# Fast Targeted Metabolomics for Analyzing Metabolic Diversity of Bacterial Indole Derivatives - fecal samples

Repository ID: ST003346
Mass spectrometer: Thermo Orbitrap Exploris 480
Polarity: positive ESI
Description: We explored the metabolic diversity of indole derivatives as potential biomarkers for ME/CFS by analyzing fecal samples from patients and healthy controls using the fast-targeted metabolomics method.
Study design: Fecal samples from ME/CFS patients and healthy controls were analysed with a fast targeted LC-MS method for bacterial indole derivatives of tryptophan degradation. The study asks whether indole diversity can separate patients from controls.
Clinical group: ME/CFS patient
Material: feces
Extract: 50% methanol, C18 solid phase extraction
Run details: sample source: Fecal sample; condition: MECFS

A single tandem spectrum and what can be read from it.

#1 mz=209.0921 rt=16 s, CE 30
55.054 87 C4H7+
70.065 92 C4H8N+
84.081 87 C5H10N+
87.045 95 C4H7O2+
101.060 179 C5H9O2+
109.076 95 C6H9N2+
110.060 260 C6H8NO+ loss of C4H5NO2
121.077 75 C7H9N2+ loss of C3H4O3
163.087 100 C9H11N2O+ loss of CH2O2
165.067 121 C8H9N2O2+ loss of C2H4O
181.098 134 C9H13N2O2+ loss of CO
191.082 149 C10H11N2O2+ loss of H2O
192.114 139
209.093 999 C10H13N2O3+ precursor
Call: Ion C10H13N2O3+, likely [M+H]+ of C10H12N2O3; structure open. (p = 0.83)
